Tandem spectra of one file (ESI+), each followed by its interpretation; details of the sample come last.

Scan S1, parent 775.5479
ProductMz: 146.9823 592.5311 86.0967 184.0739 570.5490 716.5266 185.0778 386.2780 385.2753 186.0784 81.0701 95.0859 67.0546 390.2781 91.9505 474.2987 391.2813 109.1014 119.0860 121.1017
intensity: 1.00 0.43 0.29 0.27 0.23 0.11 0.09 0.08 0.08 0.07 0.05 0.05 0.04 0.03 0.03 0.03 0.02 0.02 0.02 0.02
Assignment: Composition C45H77NO7P+; not identified further. Class: Glycerophospholipids. What was isolated is the M+1 isotope of that ion. The spectrum may be mixed. tR 596 s. Energy setting: 27.5.

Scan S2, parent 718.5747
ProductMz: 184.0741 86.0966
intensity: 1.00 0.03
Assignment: Likely the lipid PC O-32:1 (C40H80NO7P, [M+H]+). tR 599 s. Energy setting: 27.5.

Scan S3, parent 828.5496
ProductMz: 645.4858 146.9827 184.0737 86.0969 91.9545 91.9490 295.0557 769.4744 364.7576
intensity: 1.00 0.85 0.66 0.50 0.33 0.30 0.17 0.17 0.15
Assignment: Peaks explained: 146.9827 C2H5NaO4P+, 86.0969 C5H12N+. Tentative composition C46H80NNaO8P+. tR 600 s. Energy setting: 27.5.

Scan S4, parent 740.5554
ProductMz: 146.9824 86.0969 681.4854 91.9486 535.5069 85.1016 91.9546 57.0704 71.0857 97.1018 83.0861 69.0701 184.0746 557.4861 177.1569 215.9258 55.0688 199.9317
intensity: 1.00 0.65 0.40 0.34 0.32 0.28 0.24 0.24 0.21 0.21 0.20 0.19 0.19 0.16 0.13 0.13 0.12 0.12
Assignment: Fragments: 681.4854 C37H71NaO7P+, 146.9824 C2H5NaO4P+, 86.0969 C5H12N+, 85.1016 C6H13+. Likely formula C40H80NO7P ([M+Na]+, ion C40H80NNaO7P+). Class: Glycerophospholipids. tR 603 s. Energy setting: 27.5.

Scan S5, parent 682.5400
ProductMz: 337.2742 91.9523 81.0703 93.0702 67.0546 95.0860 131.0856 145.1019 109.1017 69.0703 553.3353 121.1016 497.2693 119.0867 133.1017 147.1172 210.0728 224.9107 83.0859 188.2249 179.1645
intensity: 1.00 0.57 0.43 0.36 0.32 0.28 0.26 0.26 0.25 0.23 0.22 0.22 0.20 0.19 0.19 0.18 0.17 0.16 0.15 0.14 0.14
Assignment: Peaks explained: 337.2742 C21H37O3+, 93.0702 C7H9+, 81.0703 C6H9+. Tentative composition C43H72NO5+. tR 606 s. Energy setting: 27.5.

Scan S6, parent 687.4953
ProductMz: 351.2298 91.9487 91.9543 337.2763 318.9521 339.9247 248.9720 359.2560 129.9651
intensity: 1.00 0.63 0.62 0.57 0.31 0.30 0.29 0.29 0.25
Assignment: Tentative composition C43H68NaO5+. This ion alone may not settle the call. tR 606 s. Energy setting: 27.5.

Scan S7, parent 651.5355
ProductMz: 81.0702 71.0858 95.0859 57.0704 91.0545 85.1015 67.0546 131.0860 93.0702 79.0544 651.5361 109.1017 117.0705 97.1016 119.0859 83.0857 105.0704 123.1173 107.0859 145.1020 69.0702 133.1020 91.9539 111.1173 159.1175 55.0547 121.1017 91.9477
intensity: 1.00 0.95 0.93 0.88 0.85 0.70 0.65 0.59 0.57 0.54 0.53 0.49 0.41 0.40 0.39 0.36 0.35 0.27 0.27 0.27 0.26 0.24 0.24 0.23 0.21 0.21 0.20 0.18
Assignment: Assigned ions: 95.0859 C7H11+, 81.0702 C6H9+, 71.0858 C5H11+. Tentative composition C43H71O4+. tR 606 s. Energy setting: 27.5.

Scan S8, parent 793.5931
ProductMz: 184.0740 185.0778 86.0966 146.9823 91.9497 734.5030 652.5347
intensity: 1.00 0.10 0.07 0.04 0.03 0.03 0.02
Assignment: Likely the lipid PC O-38:6 (C46H82NO7P, [M+H]+). What was isolated is the M+1 isotope of that ion. tR 607 s. Energy setting: 27.5.

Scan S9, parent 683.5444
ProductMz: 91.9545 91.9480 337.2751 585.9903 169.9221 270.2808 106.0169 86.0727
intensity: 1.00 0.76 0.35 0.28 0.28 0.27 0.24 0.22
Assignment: Tentative composition C43H72NO5+. What was isolated is the M+1 isotope of that ion. tR 609 s. Energy setting: 27.5.

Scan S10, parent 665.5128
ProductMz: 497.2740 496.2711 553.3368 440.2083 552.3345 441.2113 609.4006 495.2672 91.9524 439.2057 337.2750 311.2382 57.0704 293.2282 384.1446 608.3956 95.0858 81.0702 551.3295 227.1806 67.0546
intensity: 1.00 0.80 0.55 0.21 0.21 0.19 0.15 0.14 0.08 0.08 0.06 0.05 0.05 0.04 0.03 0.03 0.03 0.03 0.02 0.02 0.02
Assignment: Tentative composition C43H69O5+. This ion alone may not settle the call. Much of the strong signal is not assigned to this ion. The spectrum may be mixed. tR 610 s. Energy setting: 27.5.

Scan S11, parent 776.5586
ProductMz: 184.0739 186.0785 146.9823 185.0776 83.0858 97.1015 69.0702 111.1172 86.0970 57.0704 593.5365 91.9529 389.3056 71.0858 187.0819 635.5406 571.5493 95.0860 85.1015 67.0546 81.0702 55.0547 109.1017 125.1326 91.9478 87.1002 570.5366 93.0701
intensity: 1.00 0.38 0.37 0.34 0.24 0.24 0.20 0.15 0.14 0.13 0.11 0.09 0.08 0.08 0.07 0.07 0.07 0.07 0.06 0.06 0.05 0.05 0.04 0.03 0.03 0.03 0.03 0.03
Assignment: Main product ions: 184.0739 C5H15NO4P+, 97.1015 C7H13+, 83.0858 C6H11+. Tentative composition C45H79NO7P+. The spectrum may be mixed. tR 610 s. Energy setting: 27.5.

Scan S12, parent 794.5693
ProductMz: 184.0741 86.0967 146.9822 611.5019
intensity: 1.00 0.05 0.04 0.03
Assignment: Likely formula C45H80NO8P ([M+H]+, ion C45H81NO8P+). Class: Glycerophospholipids. This scan alone may not settle the call. The spectrum may be mixed. tR 612 s. Energy setting: 27.5.

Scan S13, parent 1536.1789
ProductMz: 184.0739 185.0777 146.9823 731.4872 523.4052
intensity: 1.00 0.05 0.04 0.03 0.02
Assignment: Likely the lipid PC O-36:4 (C44H82NO7P, [2M+H]+). This ion alone may not settle the call. tR 613 s. Energy setting: 27.5.

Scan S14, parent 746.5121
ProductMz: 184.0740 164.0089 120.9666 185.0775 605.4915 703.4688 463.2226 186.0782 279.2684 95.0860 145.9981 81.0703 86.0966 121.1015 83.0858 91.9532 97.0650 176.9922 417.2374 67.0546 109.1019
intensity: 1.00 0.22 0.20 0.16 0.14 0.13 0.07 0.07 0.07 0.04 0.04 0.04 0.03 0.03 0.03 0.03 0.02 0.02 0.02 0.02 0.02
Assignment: Assigned ions: 703.4688 C39H69NaO7P+, 164.0089 C2H8NNaO4P+. Tentative composition C41H74NNaO7P+. tR 616 s. Energy setting: 27.5.

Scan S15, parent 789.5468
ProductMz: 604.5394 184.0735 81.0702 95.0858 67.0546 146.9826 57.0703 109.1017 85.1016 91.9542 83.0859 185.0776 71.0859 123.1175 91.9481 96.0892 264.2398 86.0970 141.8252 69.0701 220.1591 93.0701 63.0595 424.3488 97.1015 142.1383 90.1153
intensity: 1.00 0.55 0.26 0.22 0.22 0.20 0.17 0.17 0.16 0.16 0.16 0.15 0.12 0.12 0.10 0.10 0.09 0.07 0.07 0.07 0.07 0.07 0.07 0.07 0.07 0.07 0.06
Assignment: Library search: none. No formula scored well. Fragments with one fitting formula: 109.1017 C8H13+, 95.0858 C7H11+, 81.0702 C6H9+, 67.0546 C5H7+, 57.0703 C4H9+. tR 616 s. Energy setting: 27.5.

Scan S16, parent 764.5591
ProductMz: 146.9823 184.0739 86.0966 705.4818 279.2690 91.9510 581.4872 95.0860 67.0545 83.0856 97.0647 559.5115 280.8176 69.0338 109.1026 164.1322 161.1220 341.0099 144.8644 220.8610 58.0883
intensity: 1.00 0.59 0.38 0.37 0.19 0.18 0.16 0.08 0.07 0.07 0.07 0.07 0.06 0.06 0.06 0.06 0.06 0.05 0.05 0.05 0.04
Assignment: Assigned ions: 705.4818 C39H71NaO7P+, 279.2690 C19H35O+, 146.9823 C2H5NaO4P+, 86.0966 C5H12N+. Likely formula C42H80NO7P ([M+Na]+, ion C42H80NNaO7P+). Class: Glycerophospholipids. tR 616 s. Energy setting: 27.5.

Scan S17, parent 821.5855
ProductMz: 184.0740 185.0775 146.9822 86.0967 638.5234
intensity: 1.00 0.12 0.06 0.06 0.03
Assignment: Tentative composition C47H83NO8P+. The spectrum may be mixed. tR 617 s. Energy setting: 27.5.

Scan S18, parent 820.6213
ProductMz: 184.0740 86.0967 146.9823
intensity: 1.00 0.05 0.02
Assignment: Likely formula C48H86NO7P ([M+H]+, ion C48H87NO7P+). Class: Glycerophospholipids. tR 619 s. Energy setting: 27.5.

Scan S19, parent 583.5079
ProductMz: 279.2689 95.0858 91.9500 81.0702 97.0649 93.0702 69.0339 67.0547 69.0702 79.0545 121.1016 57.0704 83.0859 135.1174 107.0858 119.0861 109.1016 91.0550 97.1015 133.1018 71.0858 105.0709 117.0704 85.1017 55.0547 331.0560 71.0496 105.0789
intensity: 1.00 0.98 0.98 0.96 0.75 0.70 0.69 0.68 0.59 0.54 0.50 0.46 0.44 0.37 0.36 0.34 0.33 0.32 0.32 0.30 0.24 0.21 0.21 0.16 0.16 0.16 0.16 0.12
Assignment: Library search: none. No formula scored well. Fragments with one fitting formula: 95.0858 C7H11+, 93.0702 C7H9+, 81.0702 C6H9+, 69.0702 C5H9+, 67.0547 C5H7+. tR 620 s. Energy setting: 27.5.

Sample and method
Source: Mus musculus
MS platform: Thermo Q Exactive Orbitrap
Run details: medium: control diet; treatment: dimethyl fumarate; material: blood plasma; chromatography: Reversed phase; Thermo Acclaim C30 (150 x 2.1mm,3um); diet: ctrl; sample source: Plasma
Data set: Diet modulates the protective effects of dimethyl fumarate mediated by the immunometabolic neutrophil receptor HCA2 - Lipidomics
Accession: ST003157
